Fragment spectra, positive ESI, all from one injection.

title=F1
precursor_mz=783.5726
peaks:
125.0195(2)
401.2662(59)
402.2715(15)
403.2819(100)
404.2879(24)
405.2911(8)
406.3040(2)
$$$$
Ion formula probably C46H80NaO8+. Retention 6.6 min.

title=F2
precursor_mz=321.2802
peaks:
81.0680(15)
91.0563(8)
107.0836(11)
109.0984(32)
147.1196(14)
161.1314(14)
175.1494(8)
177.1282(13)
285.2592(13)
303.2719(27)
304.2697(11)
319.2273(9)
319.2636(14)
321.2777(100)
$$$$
Ion formula probably C21H37O2+. This scan alone may not settle the call. Retention 6.6 min.

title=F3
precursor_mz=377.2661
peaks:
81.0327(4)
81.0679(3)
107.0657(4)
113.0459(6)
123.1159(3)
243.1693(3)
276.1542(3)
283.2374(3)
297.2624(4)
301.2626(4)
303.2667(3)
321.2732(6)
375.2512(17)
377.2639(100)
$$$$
Fragments with one fitting formula: 123.1159 C9H15+. No formula scored well. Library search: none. Retention 6.9 min.

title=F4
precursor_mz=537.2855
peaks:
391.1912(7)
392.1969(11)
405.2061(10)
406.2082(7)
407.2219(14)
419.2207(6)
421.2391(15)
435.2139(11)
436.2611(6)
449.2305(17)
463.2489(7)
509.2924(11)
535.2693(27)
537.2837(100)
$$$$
Ion C33H37N4O3+, likely [M+H]+ of C33H36N4O3; structure open. This scan alone may not settle the call. Retention 7.0 min.
Annotated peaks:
- 405.2061 C27H25N4+ (loss of C6H12O3)
- 407.2219 C27H27N4+ (loss of C6H10O3)
- 419.2207 C28H27N4+ (loss of C5H10O3)
- 435.2139 C28H27N4O+ (loss of C5H10O2)
- 436.2611 C31H34NO+ (loss of C2H3N3O2)
- 449.2305 C29H29N4O+ (loss of C4H8O2)
- 463.2489 C30H31N4O+ (loss of C3H6O2)
- 537.2837 precursor

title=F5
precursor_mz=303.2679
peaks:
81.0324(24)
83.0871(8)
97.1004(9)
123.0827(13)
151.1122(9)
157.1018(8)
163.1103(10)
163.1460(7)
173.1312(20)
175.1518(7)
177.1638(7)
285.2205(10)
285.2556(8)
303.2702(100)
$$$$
Mass differences fit H2O to 285.2556. Fragments with one fitting formula: 173.1312 C13H17+, 97.1004 C7H13+. No formula scored well. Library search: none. Retention 7.2 min.

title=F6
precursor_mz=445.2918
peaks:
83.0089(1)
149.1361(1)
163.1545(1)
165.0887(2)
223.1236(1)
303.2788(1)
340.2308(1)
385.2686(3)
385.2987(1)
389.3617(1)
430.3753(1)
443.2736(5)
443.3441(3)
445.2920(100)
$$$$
Ion formula probably C25H42NaO5+. Retention 7.3 min.

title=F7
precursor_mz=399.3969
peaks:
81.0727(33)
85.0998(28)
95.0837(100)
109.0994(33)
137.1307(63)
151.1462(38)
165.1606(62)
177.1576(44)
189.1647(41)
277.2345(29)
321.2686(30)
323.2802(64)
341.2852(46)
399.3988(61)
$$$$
Ion formula probably C29H51+. This scan alone may not settle the call. Some main peaks are unassigned, so the spectrum may be mixed. Retention 7.4 min.

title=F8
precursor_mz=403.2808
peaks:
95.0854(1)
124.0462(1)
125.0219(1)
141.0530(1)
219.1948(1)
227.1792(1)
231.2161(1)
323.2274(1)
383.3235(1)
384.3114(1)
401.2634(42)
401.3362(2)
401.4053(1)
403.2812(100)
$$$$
Tentative formulas, best first: C20H39N2O6+, score 0.13. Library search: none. Retention 7.5 min.

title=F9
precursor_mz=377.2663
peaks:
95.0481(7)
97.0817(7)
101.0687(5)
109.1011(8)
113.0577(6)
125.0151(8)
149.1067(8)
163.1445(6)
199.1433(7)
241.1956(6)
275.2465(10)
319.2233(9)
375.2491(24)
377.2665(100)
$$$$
Fragments with one fitting formula: 149.1067 C9H13N2+, 109.1011 C8H13+. No formula scored well. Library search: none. Retention 7.6 min.

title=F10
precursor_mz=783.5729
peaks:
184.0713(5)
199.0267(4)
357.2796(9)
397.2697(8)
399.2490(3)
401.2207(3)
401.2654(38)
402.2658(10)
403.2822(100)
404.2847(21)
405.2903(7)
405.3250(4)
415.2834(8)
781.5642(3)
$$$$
Ion formula probably C46H80NaO8+. Retention 7.6 min.
Annotated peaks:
- 415.2834 C26H39O4+

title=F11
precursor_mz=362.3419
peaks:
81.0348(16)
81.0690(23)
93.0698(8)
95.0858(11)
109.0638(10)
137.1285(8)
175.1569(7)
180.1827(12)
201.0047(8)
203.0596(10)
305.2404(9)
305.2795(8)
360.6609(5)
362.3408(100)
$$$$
Ion formula probably C24H44NO+. Retention 7.7 min.

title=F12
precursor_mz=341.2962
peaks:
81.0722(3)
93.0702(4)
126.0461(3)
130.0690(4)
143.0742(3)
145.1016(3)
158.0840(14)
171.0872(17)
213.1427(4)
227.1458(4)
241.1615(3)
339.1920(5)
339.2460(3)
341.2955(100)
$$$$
Fragments with one fitting formula: 93.0702 C7H9+. No formula scored well. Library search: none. Retention 8.1 min.

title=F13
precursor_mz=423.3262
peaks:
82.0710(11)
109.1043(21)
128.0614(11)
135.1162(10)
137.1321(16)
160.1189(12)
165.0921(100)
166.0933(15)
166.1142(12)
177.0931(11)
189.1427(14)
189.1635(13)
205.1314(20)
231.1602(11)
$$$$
Ion formula probably C29H43O2+. This scan alone may not settle the call. Retention 8.3 min.

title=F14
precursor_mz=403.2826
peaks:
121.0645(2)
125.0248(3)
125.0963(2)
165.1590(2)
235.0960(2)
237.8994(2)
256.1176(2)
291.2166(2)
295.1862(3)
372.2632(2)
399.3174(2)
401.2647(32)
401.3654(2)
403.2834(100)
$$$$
Fragments with one fitting formula: 125.0963 C8H13O+, 121.0645 C8H9O+. Tentative formulas, best first: C25H39O4+, score 0.44. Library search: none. Retention 8.9 min.

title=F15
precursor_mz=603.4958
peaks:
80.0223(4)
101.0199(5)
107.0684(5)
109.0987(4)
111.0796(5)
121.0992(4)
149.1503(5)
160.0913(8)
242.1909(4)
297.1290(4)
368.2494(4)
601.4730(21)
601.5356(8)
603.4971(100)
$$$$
Ion formula probably C38H67O5+. This scan alone may not settle the call. Retention 8.9 min.

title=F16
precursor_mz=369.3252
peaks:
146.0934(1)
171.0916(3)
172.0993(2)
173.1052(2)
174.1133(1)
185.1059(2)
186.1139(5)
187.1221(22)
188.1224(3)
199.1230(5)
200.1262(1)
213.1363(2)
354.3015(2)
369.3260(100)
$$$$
Ion formula probably C25H41N2+. Retention 9.0 min.
Annotated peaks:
- 171.0916 C11H11N2+ (loss of C14H30)
- 172.0993 C11H12N2+•
- 185.1059 C12H13N2+ (loss of C13H28)
- 186.1139 C12H14N2+•
- 187.1221 C12H15N2+ (loss of C13H26)
- 199.1230 C13H15N2+ (loss of C12H26)
- 369.3260 precursor

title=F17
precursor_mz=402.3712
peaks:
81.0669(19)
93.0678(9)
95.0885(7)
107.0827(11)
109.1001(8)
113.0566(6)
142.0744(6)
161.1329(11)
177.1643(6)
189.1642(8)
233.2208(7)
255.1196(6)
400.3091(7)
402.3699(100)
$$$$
Ion formula probably C27H48NO+. This scan alone may not settle the call. Retention 9.0 min.

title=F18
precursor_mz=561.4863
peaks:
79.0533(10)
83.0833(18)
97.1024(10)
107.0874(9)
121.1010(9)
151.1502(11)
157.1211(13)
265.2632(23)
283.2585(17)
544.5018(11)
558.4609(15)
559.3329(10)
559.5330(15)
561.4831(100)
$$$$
The ion is C36H65O4+. This scan alone may not settle the call. Retention 9.2 min.

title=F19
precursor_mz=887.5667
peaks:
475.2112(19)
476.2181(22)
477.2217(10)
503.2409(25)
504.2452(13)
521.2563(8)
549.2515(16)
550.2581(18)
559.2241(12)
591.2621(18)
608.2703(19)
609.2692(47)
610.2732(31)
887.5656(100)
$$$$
Ion C55H75N4O6+, likely [M+H]+ of C55H74N4O6; structure open. Retention 9.3 min.
Candidates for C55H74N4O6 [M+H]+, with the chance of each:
- Bacteriochlorophyll B, CC=C1c2cc3[nH]c4c(c3C)C(=O)C(C(=O)OC)c4c3nc(cc4[nH]c(cc(n2)C1C)c(C(C)=O)c4C)C(C)C3CCC(=O)OCC=C(C)CCCC(C)CCCC(C)CCCC(C)C: 0.20
- C=Cc1c(C)c2cc3nc(c4c5[nH]c(cc6nc(cc1[nH]2)C(CO)=C6CC)c(C)c5C(O)=C4C(=O)OC)C(CCC(=O)OCC=C(C)CCCC(C)CCCC(C)CCCC(C)C)C3C: 0.05
- C=Cc1c(=CO)c2cc3nc(c4c5nc(cc6[nH]c(cc1[nH]2)c(C)c6CC)=C(C)C5=C(O)C4C(=O)OC)C(CCC(=O)OCC=C(C)CCCC(C)CCCC(C)CCCC(C)C)C3C: 0.05
- other: 0.70
Annotated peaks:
- 504.2452 C29H34N3O5+
- 521.2563 C34H35NO4+•
- 549.2515 C35H35NO5+•
- 550.2581 C35H36NO5+
- 591.2621 C37H37NO6+•
- 608.2703 C36H38N3O6+
- 609.2692 C35H37N4O6+
- 610.2732 C35H38N4O6+•
- 887.5656 precursor

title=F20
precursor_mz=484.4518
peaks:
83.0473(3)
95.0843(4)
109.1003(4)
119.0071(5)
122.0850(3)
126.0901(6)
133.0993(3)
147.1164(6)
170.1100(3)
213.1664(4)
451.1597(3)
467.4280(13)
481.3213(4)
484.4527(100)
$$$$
Fragments with one fitting formula: 147.1164 C11H15+, 109.1003 C8H13+, 95.0843 C7H11+. No formula scored well. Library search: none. Retention 9.3 min.

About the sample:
Source: Homo sapiens
Instrument: maXis
Clinical group: healthy
Extract: methanol-water (1:1)
Material: feces
Method: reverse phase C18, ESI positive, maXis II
Project: twin study
MassIVE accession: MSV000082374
